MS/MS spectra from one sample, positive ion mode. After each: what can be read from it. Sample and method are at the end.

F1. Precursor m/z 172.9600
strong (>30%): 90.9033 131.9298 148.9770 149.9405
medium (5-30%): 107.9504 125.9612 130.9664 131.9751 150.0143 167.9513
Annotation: Reads as inorganic or metal-containing ion. (p = 0.80). Eluted at 196 s.

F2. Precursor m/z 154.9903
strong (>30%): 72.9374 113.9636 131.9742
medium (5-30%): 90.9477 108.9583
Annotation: Reads as inorganic or metal-containing ion. (p = 0.80). Eluted at 197 s.

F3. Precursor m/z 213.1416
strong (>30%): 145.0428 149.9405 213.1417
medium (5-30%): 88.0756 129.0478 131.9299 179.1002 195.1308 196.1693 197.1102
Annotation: Precursor loses H2O to 195.1308. No formula scored well. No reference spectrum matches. Eluted at 198 s.

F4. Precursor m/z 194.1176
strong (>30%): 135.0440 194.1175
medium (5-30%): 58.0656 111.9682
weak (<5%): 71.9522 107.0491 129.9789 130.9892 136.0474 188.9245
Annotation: Tentatively (4-carboxyphenyl)methyl-trimethylazanium, C[N+](C)(C)Cc1ccc(C(=O)O)cc1 or a related isomer (C11H16NO2, [M]+). (p = 0.52). Eluted at 200 s.
Peaks: 194.1175 = C11H16NO2+ (precursor); 135.0440 = C8H7O2+ (C3H9N lost); 107.0491 = C7H7O+ (C4H9NO lost); 58.0656 = C3H8N+ (C8H8O2 lost)
Structure candidates for C11H16NO2 [M]+, most likely first: 41% (4-carboxyphenyl)methyl-trimethylazanium, C[N+](C)(C)Cc1ccc(C(=O)O)cc1; 6% (3-carboxyphenyl)methyl-trimethylazanium, C[N+](C)(C)Cc1cccc(C(=O)O)c1; 53% none of these

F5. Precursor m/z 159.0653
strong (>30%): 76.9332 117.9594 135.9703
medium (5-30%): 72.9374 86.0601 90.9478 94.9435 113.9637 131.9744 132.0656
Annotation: Reads as inorganic or metal-containing ion. (p = 0.80). Eluted at 200 s.

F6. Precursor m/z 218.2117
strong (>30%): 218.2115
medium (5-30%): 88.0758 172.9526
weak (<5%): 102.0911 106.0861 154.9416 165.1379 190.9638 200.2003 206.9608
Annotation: The ion is C12H28NO2+. Eluted at 202 s.

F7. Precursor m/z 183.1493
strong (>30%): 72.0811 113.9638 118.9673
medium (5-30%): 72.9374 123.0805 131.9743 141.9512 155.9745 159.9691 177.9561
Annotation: The ion is C10H19N2O+. Some main peaks are unassigned, so the spectrum may be mixed. Eluted at 203 s.

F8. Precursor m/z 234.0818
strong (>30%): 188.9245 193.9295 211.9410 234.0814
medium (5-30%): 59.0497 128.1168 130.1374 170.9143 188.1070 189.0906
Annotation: No formula scored well. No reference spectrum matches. Eluted at 206 s.

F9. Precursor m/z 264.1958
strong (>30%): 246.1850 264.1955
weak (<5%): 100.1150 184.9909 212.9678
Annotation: Likely formula C16H25NO2 ([M+H]+, ion C16H26NO2+). (p = 0.73). Eluted at 208 s.
Peaks: 264.1955 = C16H26NO2+ (precursor); 246.1850 = C16H24NO+ (H2O lost)
Structure candidates for C16H25NO2 [M+H]+, most likely first: 33% Fawcettimine, CC1CC2CC(=O)C3CCCN4CCCC23C4(O)C1; 15% Lycodoline, CC1CC2CC(=O)C3CCCN4CCCC2(O)C34C1; 5% Annofoline, CC1CC23C4CCCN2CCCC3C(CC4O)C1=O; 47% none of these

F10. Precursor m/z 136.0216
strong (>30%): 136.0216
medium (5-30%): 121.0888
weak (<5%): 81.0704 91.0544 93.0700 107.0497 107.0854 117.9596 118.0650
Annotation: No formula scored well. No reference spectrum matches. Eluted at 208 s.

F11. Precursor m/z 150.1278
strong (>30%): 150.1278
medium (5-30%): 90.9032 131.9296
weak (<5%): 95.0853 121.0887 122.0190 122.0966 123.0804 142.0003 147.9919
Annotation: The ion is C10H16N+. Eluted at 208 s.

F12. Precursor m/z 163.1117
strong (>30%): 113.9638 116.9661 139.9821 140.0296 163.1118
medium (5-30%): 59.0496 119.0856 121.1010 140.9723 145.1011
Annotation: Ion formula probably C11H15O+. Eluted at 212 s.

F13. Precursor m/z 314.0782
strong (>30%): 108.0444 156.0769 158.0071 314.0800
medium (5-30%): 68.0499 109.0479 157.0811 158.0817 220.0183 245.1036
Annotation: No formula scored well. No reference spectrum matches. Eluted at 219 s.

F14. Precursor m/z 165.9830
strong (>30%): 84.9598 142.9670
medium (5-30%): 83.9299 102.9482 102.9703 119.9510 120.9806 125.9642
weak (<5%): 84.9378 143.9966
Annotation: Reads as inorganic or metal-containing ion. (p = 0.80). Eluted at 226 s.

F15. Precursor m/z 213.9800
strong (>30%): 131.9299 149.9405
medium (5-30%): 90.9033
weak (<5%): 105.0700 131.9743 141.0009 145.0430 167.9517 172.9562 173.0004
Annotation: Reads as inorganic or metal-containing ion. (p = 0.80). Eluted at 227 s.

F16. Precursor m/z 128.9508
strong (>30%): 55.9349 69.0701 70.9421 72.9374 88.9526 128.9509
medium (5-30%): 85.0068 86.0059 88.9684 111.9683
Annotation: Reads as iron adduct ion (FeC2H3NO2+). (p = 0.97). Eluted at 229 s.

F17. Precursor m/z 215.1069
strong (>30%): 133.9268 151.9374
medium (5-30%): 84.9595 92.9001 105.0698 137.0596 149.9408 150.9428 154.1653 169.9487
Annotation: The ion is C14H15O2+. A better scan would help confirm this. Some main peaks are unassigned, so the spectrum may be mixed. Eluted at 229 s.

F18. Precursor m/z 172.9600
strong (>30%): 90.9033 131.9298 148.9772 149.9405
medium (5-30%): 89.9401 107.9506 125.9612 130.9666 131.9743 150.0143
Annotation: Reads as inorganic or metal-containing ion. (p = 0.80). Eluted at 229 s.

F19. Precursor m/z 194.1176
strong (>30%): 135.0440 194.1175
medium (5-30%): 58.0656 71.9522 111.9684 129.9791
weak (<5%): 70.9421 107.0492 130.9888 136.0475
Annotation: Likely formula C11H16NO2 ([M]+, ion C11H16NO2+). A better scan would help confirm this. (p = 0.76). Eluted at 230 s.
Peaks: 194.1175 = C11H16NO2+ (precursor); 135.0440 = C8H7O2+ (C3H9N lost); 107.0492 = C7H7O+ (C4H9NO lost); 58.0656 = C3H8N+ (C8H8O2 lost)
Structure candidates for C11H16NO2 [M]+, most likely first: 43% (4-carboxyphenyl)methyl-trimethylazanium, C[N+](C)(C)Cc1ccc(C(=O)O)cc1; 3% (3-carboxyphenyl)methyl-trimethylazanium, C[N+](C)(C)Cc1cccc(C(=O)O)c1; 54% none of these

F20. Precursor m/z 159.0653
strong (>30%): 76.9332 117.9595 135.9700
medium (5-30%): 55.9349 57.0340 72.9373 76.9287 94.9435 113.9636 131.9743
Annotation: Reads as inorganic or metal-containing ion. (p = 0.80). Eluted at 230 s.

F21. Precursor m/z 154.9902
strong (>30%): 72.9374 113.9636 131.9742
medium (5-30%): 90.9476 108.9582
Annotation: Reads as inorganic or metal-containing ion. (p = 0.80). Eluted at 235 s.

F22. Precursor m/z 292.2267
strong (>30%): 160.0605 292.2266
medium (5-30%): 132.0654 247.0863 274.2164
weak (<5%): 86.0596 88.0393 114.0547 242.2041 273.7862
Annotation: Ion formula probably C18H30NO2+. Eluted at 238 s.

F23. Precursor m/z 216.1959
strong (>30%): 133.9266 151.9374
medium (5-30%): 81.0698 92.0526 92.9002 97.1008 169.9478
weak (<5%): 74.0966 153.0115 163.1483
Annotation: Ion formula probably C12H26NO2+. Another ion of the same compound would help confirm this. Some main peaks are unassigned, so the spectrum may be mixed. Eluted at 240 s.

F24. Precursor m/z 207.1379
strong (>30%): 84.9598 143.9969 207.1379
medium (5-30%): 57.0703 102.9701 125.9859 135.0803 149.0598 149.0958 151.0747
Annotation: The ion is C13H19O2+. Another ion of the same compound would help confirm this. Some main peaks are unassigned, so the spectrum may be mixed. Eluted at 241 s.

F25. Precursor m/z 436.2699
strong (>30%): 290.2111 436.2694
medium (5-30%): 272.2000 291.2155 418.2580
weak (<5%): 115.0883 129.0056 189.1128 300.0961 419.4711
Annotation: Likely formula C24H37NO6 ([M+H]+, ion C24H38NO6+). (p = 0.75). Eluted at 242 s.
Peaks: 436.2694 = C24H38NO6+ (precursor); 418.2580 = C24H36NO5+ (H2O lost); 290.2111 = C18H28NO2+ (C6H10O4 lost); 272.2000 = C18H26NO+ (C6H12O5 lost)

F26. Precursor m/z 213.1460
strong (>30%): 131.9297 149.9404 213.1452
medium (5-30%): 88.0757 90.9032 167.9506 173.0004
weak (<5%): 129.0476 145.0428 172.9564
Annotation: Reads as inorganic or metal-containing ion. (p = 0.80). Eluted at 243 s.

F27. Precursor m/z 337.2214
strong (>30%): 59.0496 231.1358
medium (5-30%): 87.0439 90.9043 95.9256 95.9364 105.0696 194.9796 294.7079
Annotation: No formula scored well. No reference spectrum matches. Eluted at 244 s.

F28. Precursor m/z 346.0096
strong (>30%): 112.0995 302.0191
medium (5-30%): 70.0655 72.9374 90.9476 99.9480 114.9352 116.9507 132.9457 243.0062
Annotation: Reads as iron adduct ion (FeC10H14N2O8+). (p = 0.67). Eluted at 246 s.

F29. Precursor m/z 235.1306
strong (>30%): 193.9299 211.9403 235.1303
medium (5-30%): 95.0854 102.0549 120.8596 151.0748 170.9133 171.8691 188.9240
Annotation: No formula scored well. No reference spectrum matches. Eluted at 247 s.

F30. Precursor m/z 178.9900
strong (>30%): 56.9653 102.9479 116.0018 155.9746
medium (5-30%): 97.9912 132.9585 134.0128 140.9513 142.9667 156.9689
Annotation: Reads as inorganic or metal-containing ion. (p = 0.80). Eluted at 247 s.

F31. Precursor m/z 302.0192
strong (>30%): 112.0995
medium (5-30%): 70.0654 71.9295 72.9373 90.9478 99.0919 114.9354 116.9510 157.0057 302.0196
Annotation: No formula scored well. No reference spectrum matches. Eluted at 248 s.

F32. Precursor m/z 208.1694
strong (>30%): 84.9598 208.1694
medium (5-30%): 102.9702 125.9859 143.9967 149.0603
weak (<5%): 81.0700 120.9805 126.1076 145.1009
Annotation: Ion formula probably C13H22NO+. Another ion of the same compound would help confirm this. Some main peaks are unassigned, so the spectrum may be mixed. Eluted at 250 s.

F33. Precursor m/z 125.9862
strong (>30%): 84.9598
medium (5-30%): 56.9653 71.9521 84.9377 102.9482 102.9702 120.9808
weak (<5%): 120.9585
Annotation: Reads as inorganic or metal-containing ion. (p = 0.80). Eluted at 251 s.

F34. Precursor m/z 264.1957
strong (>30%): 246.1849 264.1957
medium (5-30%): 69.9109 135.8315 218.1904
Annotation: Likely formula C16H25NO2 ([M+H]+, ion C16H26NO2+). (p = 0.78). Eluted at 252 s.
Peaks: 264.1957 = C16H26NO2+ (precursor); 246.1849 = C16H24NO+ (H2O lost); 218.1904 = C15H24N+ (CH2O2 lost)
Structure candidates for C16H25NO2 [M+H]+, most likely first: 22% CC1CC(O)C23CCCN4CCCC42C(=O)CC3C1; 11% Flabelliformine (Clavatine), CC1CC2CC(=O)C3(O)CCCN4CCCC2C43C1; 8% Fawcettimine, CC1CC2CC(=O)C3CCCN4CCCC23C4(O)C1; 7% Lycodoline, CC1CC2CC(=O)C3CCCN4CCCC2(O)C34C1; 3% CC12CCC(O)C3(C1)C(NC=O)=CC(C)(C)C3CC2 (in silico); 49% none of these

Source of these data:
Source: Rattus norvegicus
Mass spectrometer: Q Exactive
Preparation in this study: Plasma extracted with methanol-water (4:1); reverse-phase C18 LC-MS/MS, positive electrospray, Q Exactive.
Latitude and longitude as deposited: 40.10 N, 102.50 W
Strain: Sprague-Dawley
Time: day 60
Extract: methanol-water (4:1)
Method: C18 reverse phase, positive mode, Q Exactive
Material: blood plasma
Treatment: prebiotic diet
Light cycle: circadian disruption
Project: ONR Primary - Rat - plasma
Repository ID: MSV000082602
